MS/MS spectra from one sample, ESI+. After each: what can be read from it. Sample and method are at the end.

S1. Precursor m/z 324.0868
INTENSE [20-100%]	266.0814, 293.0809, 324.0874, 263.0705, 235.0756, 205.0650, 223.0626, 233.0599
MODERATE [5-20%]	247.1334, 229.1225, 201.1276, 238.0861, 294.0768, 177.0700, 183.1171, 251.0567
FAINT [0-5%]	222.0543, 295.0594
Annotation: Tentative composition C18H14NO5+. Collision energy 27.5.
Annotated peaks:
177.0700 = C14H9+
205.0650 = C15H9O+
223.0626 = C14H9NO2+•
233.0599 = C16H9O2+ (loss of C2H5NO3)
235.0756 = C16H11O2+ (loss of C2H3NO3)
238.0861 = C15H12NO2+ (loss of C3H2O3)
263.0705 = C17H11O3+ (loss of CH3NO2)
266.0814 = C16H12NO3+ (loss of C2H2O2)
294.0768 = C17H12NO4+ (loss of CH2O)
324.0874 = C18H14NO5+ precursor

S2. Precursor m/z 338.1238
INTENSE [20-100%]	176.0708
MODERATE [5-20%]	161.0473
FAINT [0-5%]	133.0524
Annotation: Ion C16H20NO7+, likely [M+H]+ of C16H19NO7; structure open. Collision energy 27.5.
Annotated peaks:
161.0473 = C9H7NO2+•
176.0708 = C10H10NO2+

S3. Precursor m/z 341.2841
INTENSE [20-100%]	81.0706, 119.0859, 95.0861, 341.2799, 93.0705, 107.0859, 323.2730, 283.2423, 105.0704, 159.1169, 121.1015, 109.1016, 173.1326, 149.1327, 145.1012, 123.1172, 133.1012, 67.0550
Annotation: Mass differences fit H2O to 323.2730. Low-mass fragments fit 173.1326 C13H17+, 159.1169 C12H15+, 149.1327 C11H17+, 145.1012 C11H13+, 133.1012 C10H13+, 123.1172 C9H15+, 121.1015 C9H13+, 119.0859 C9H11+, 109.1016 C8H13+, 107.0859 C8H11+, 105.0704 C8H9+, 95.0861 C7H11+, 93.0705 C7H9+. Collision energy 27.5.

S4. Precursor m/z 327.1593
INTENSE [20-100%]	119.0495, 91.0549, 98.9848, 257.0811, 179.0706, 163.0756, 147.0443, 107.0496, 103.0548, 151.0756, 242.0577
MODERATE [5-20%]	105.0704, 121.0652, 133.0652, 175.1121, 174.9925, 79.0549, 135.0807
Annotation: [M+H]+ of C20H22O4; a weak lead is C=CCc1ccc(Oc2cc(CC=C)cc(OC)c2O)c(OC)c1 or something close to it. Collision energy 27.5.
Possible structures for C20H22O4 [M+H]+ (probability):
C=CCc1ccc(Oc2cc(CC=C)cc(OC)c2O)c(OC)c1, p=0.40
not listed, p=0.60
Annotated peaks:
79.0549 = C6H7+
91.0549 = C7H7+
103.0548 = C8H7+
105.0704 = C8H9+
107.0496 = C7H7O+
119.0495 = C8H7O+
121.0652 = C8H9O+
133.0652 = C9H9O+
135.0807 = C9H11O+
147.0443 = C9H7O2+
151.0756 = C9H11O2+
163.0756 = C10H11O2+
175.1121 = C12H15O+
179.0706 = C10H11O3+
242.0577 = C14H10O4+•
257.0811 = C15H13O4+ (loss of C5H10)

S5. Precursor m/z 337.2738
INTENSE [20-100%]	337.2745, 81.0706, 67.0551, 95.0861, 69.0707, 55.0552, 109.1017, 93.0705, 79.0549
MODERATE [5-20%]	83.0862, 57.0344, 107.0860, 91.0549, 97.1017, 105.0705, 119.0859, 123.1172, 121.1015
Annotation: Probably MG 18:2, C21H38O4, as [M+H-H2O]+. Collision energy 27.5.
Annotated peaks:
55.0552 = C4H7+
57.0344 = C3H5O+
67.0551 = C5H7+
69.0707 = C5H9+
79.0549 = C6H7+
81.0706 = C6H9+
83.0862 = C6H11+
91.0549 = C7H7+
93.0705 = C7H9+
95.0861 = C7H11+
97.1017 = C7H13+
105.0705 = C8H9+
107.0860 = C8H11+
109.1017 = C8H13+
119.0859 = C9H11+
121.1015 = C9H13+
123.1172 = C9H15+
337.2745 = C21H37O3+ precursor

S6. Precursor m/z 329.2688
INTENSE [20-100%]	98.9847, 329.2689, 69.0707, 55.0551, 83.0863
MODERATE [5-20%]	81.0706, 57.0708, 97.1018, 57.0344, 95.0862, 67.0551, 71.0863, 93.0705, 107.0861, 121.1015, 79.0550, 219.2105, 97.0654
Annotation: The ion is C19H37O4+. Collision energy 27.5.
Annotated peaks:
55.0551 = C4H7+
57.0344 = C3H5O+
57.0708 = C4H9+
67.0551 = C5H7+
69.0707 = C5H9+
71.0863 = C5H11+
79.0550 = C6H7+
81.0706 = C6H9+
83.0863 = C6H11+
93.0705 = C7H9+
95.0862 = C7H11+
97.0654 = C6H9O+
97.1018 = C7H13+
107.0861 = C8H11+
121.1015 = C9H13+
219.2105 = C16H27+
329.2689 = C19H37O4+ precursor

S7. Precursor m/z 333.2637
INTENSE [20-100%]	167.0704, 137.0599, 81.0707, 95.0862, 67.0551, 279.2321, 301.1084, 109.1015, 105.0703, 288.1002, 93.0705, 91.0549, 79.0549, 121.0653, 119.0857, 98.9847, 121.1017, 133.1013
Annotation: Ion C18H37O5+, likely [M+H]+ of C18H36O5; structure open. Likely class: Fatty Acyls. Collision energy 27.5.
Annotated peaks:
67.0551 = C5H7+
79.0549 = C6H7+
81.0707 = C6H9+
91.0549 = C7H7+
93.0705 = C7H9+
95.0862 = C7H11+
105.0703 = C8H9+
109.1015 = C8H13+
119.0857 = C9H11+
121.0653 = C8H9O+
121.1017 = C9H13+
133.1013 = C10H13+
137.0599 = C8H9O2+
279.2321 = C18H31O2+ (loss of 3 H2O)

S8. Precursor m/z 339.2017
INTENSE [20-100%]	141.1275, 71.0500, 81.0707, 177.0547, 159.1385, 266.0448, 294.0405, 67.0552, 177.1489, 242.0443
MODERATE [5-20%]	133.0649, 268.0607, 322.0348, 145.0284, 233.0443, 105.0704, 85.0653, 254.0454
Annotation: Tentative composition C15H31O8+. Collision energy 27.5.
Annotated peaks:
67.0552 = C5H7+
71.0500 = C4H7O+
81.0707 = C6H9+
85.0653 = C5H9O+
105.0704 = C8H9+
133.0649 = C9H9O+
141.1275 = C9H17O+
145.0284 = C9H5O2+
159.1385 = C9H19O2+
177.0547 = C10H9O3+
177.1489 = C9H21O3+

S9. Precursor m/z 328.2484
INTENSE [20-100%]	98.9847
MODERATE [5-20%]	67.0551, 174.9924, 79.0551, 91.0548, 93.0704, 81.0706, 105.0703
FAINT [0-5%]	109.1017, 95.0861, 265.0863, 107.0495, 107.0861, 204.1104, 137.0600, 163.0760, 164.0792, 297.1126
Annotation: Ion C18H34NO4+, likely [M+NH4]+ of C18H30O4; structure open. Some main peaks are unassigned, so the spectrum may be mixed. Collision energy 27.5.

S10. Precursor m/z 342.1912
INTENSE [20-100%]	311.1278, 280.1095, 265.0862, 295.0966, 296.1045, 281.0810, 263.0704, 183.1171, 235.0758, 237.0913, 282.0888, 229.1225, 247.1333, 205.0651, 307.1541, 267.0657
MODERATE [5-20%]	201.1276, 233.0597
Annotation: Tentative composition C17H28NO6+. This spectrum alone may not be enough to confirm it. Some main peaks are unassigned, so the spectrum may be mixed. Collision energy 27.5.

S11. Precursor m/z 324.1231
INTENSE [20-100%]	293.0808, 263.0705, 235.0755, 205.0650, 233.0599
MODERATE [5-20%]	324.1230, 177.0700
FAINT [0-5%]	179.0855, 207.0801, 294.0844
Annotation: Likely metal adduct ion. Collision energy 27.5.

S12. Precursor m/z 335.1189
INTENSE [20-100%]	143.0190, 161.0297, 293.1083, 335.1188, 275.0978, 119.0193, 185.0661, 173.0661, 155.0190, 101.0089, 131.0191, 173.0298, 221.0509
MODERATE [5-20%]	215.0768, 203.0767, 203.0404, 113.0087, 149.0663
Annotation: Mass differences fit C2H2O to 293.1083, C2H4O2 to 275.0978, C5H8O4 to 203.0767, C6H10O5 to 173.0661. Collision energy 27.5.

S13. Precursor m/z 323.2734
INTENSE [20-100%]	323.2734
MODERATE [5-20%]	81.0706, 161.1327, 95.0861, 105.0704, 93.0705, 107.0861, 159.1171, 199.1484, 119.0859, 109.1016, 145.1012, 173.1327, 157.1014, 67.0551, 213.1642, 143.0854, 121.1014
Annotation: Tentative composition C24H35+. This spectrum alone may not be enough to confirm it. Collision energy 27.5.
Annotated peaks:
67.0551 = C5H7+
81.0706 = C6H9+
93.0705 = C7H9+
95.0861 = C7H11+
105.0704 = C8H9+
107.0861 = C8H11+
109.1016 = C8H13+
119.0859 = C9H11+
121.1014 = C9H13+
143.0854 = C11H11+
145.1012 = C11H13+
157.1014 = C12H13+
159.1171 = C12H15+
161.1327 = C12H17+
173.1327 = C13H17+
199.1484 = C15H19+
213.1642 = C16H21+
323.2734 = C24H35+ precursor

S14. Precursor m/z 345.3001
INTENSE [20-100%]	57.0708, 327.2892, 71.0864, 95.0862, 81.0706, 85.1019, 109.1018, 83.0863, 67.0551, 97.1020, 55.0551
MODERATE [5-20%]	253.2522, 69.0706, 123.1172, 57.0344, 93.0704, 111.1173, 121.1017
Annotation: Probably MG 17:0, C20H40O4, as [M+H]+. Collision energy 27.5.
Annotated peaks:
55.0551 = C4H7+
57.0344 = C3H5O+
57.0708 = C4H9+
67.0551 = C5H7+
69.0706 = C5H9+
71.0864 = C5H11+
81.0706 = C6H9+
83.0863 = C6H11+
85.1019 = C6H13+
93.0704 = C7H9+
95.0862 = C7H11+
97.1020 = C7H13+
109.1018 = C8H13+
111.1173 = C8H15+
121.1017 = C9H13+
123.1172 = C9H15+
327.2892 = C20H39O3+ (loss of H2O)

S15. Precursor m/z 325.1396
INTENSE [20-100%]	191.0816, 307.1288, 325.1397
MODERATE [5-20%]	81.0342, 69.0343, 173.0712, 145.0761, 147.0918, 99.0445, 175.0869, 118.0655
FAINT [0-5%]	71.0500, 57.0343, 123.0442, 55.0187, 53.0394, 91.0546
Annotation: [M+H]+ of C15H20N2O6, probably Quinoxalinedione + 2Methyl +, Cc1cc2[nH]c(=O)c(=O)n(CC(O)C(O)C(O)CO)c2cc1C. Collision energy 27.5.
Possible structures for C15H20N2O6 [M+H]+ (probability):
Quinoxalinedione + 2Methyl +, Cc1cc2[nH]c(=O)c(=O)n(CC(O)C(O)C(O)CO)c2cc1C, p=0.83
not listed, p=0.17
Annotated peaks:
69.0343 = C4H5O+
71.0500 = C4H7O+
81.0342 = C5H5O+
99.0445 = C5H7O2+
118.0655 = C8H8N+
145.0761 = C9H9N2+
147.0918 = C9H11N2+
173.0712 = C10H9N2O+
175.0869 = C10H11N2O+
191.0816 = C10H11N2O2+ (piece *n1c(=O)c(=O)[nH]c2cc(C)c(C)cc21)
307.1288 = C15H19N2O5+ (loss of H2O)
325.1397 = C15H21N2O6+ precursor

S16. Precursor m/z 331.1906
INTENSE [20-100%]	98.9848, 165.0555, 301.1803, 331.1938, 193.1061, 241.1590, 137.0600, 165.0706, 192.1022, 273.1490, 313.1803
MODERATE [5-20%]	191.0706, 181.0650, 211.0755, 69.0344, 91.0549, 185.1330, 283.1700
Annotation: The ion is C20H27O4+. Collision energy 27.5.
Annotated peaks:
69.0344 = C4H5O+
91.0549 = C7H7+
137.0600 = C8H9O2+
165.0555 = C9H9O3+
165.0706 = C13H9+
181.0650 = C13H9O+
185.1330 = C14H17+
191.0706 = C11H11O3+
241.1590 = C17H21O+ (loss of C3H6O3)
273.1490 = C17H21O3+ (loss of C3H6O)
283.1700 = C19H23O2+ (loss of CH4O2)
301.1803 = C19H25O3+ (loss of CH2O)
313.1803 = C20H25O3+ (loss of H2O)
331.1938 = C20H27O4+ precursor

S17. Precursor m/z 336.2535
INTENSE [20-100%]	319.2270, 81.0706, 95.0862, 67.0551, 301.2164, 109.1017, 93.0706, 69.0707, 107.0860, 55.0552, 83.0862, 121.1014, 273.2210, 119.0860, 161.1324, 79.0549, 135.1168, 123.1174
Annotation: Ion C20H34NO3+, likely [M+NH4]+ of C20H30O3; structure open. Collision energy 27.5.
Annotated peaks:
55.0552 = C4H7+
67.0551 = C5H7+
69.0707 = C5H9+
79.0549 = C6H7+
81.0706 = C6H9+
83.0862 = C6H11+
93.0706 = C7H9+
95.0862 = C7H11+
107.0860 = C8H11+
109.1017 = C8H13+
119.0860 = C9H11+
121.1014 = C9H13+
123.1174 = C9H15+
135.1168 = C10H15+
161.1324 = C12H17+
273.2210 = C19H29O+ (loss of CH5NO2)
301.2164 = C20H29O2+ (loss of H2O + NH3)
319.2270 = C20H31O3+ (loss of NH3)

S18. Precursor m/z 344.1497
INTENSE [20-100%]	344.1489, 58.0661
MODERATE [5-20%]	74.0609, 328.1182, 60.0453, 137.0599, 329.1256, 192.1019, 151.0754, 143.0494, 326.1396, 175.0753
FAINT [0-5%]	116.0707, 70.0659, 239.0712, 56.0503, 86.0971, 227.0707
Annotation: Tentative composition C19H22NO5+. Collision energy 27.5.
Annotated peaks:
56.0503 = C3H6N+
58.0661 = C3H8N+
60.0453 = C2H6NO+
70.0659 = C4H8N+
74.0609 = C3H8NO+
86.0971 = C5H12N+
116.0707 = C5H10NO2+
137.0599 = C8H9O2+
143.0494 = C10H7O+
151.0754 = C9H11O2+
175.0753 = C11H11O2+
192.1019 = C11H14NO2+
227.0707 = C14H11O3+
239.0712 = C15H11O3+
326.1396 = C19H20NO4+ (loss of H2O)
328.1182 = C18H18NO5+ (loss of CH4)
344.1489 = C19H22NO5+ precursor

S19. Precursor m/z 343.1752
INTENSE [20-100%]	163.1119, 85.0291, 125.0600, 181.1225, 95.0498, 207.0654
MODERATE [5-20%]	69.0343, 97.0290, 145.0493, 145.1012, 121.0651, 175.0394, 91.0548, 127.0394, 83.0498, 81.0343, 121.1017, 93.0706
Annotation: Ion C17H27O7+, likely [M+H]+ of C17H26O7; structure open. Collision energy 27.5.
Possible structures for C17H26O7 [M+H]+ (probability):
Jasmolone glucoside, CCC=CCC1=C(C)C(OC2OC(CO)C(O)C(O)C2O)CC1=O, p=0.13
not listed, p=0.87
Annotated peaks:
69.0343 = C4H5O+
81.0343 = C5H5O+
83.0498 = C5H7O+
85.0291 = C4H5O2+
91.0548 = C7H7+
93.0706 = C7H9+
95.0498 = C6H7O+
97.0290 = C5H5O2+
121.0651 = C8H9O+
121.1017 = C9H13+
125.0600 = C7H9O2+
127.0394 = C6H7O3+
145.0493 = C6H9O4+
145.1012 = C11H13+
163.1119 = C11H15O+
175.0394 = C10H7O3+
181.1225 = C11H17O2+

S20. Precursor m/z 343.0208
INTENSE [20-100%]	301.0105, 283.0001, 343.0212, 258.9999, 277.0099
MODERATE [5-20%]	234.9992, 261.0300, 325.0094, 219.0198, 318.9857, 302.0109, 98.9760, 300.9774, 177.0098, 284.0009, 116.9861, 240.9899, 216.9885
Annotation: Likely metal adduct ion. Collision energy 27.5.

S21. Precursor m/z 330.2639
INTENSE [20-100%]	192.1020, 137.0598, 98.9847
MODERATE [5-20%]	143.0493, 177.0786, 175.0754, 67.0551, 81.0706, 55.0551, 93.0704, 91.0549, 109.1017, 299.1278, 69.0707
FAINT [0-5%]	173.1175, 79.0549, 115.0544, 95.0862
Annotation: Ion C18H36NO4+, likely [M+NH4]+ of C18H32O4; structure open. Collision energy 27.5.

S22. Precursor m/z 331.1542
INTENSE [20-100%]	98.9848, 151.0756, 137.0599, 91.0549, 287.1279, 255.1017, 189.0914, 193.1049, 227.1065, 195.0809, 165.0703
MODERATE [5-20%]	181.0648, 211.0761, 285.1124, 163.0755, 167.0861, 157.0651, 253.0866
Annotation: Ion C19H23O5+, likely [M+H]+ of C19H22O5; structure open. Collision energy 27.5.
Annotated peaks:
91.0549 = C7H7+
137.0599 = C8H9O2+
151.0756 = C9H11O2+
157.0651 = C11H9O+
163.0755 = C10H11O2+
165.0703 = C13H9+
167.0861 = C13H11+
181.0648 = C13H9O+
189.0914 = C12H13O2+
195.0809 = C14H11O+
211.0761 = C14H11O2+
227.1065 = C15H15O2+
253.0866 = C16H13O3+ (loss of C3H10O2)
255.1017 = C16H15O3+ (loss of C3H8O2)
285.1124 = C17H17O4+ (loss of C2H6O)
287.1279 = C17H19O4+ (loss of C2H4O)

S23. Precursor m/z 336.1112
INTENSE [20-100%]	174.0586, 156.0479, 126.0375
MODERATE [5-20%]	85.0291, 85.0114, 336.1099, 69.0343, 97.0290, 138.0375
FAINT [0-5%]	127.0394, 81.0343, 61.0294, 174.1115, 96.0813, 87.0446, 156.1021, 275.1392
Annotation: Ion C13H22NO7S+, likely [M+H]+ of C13H21NO7S; structure open. Collision energy 27.5.
Annotated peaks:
69.0343 = C4H5O+
81.0343 = C5H5O+
85.0114 = C4H5S+
85.0291 = C4H5O2+
97.0290 = C5H5O2+
126.0375 = C6H8NS+
138.0375 = C7H8NS+
156.0479 = C7H10NOS+
174.0586 = C7H12NO2S+
336.1099 = C13H22NO7S+ precursor

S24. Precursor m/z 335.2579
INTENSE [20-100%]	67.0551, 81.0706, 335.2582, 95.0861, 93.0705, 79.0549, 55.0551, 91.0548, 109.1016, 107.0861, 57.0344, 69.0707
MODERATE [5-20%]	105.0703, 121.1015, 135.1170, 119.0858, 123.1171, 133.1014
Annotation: A weak lead: MG 18:3, C21H36O4, [M+H-H2O]+. Collision energy 27.5.
Annotated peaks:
55.0551 = C4H7+
57.0344 = C3H5O+
67.0551 = C5H7+
69.0707 = C5H9+
79.0549 = C6H7+
81.0706 = C6H9+
91.0548 = C7H7+
93.0705 = C7H9+
95.0861 = C7H11+
105.0703 = C8H9+
107.0861 = C8H11+
109.1016 = C8H13+
119.0858 = C9H11+
121.1015 = C9H13+
123.1171 = C9H15+
133.1014 = C10H13+
135.1170 = C10H15+
335.2582 = C21H35O3+ precursor

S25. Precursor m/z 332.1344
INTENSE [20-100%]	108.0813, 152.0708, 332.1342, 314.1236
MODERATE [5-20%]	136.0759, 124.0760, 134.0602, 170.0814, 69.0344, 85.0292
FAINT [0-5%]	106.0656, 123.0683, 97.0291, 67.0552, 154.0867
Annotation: [M+H]+ of C14H21NO8; a weak lead is Pyridoxine + O-Hex, Cc1ncc(COC2OC(CO)C(O)C(O)C2O)c(CO)c1O or something close to it. Collision energy 27.5.
Possible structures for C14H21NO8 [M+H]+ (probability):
Pyridoxine + O-Hex, Cc1ncc(COC2OC(CO)C(O)C(O)C2O)c(CO)c1O, p=0.24
Cc1ncc(COCC2OC(O)C(O)C(O)C2O)c(CO)c1O, p=0.06
Cc1ncc(COC2(CO)OC(CO)C(O)C2O)c(CO)c1O, p=0.04
not listed, p=0.66
Annotated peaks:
69.0344 = C4H5O+
85.0292 = C4H5O2+
106.0656 = C7H8N+
108.0813 = C7H10N+
124.0760 = C7H10NO+
134.0602 = C8H8NO+
136.0759 = C8H10NO+
152.0708 = C8H10NO2+
170.0814 = C8H12NO3+
314.1236 = C14H20NO7+ (loss of H2O)
332.1342 = C14H22NO8+ precursor

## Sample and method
Study organism: Laurus nobilis
Instrument: Q Exactive
Title: Reference metabolome of Laurus nobilis, several tissues, redundant spectra removed
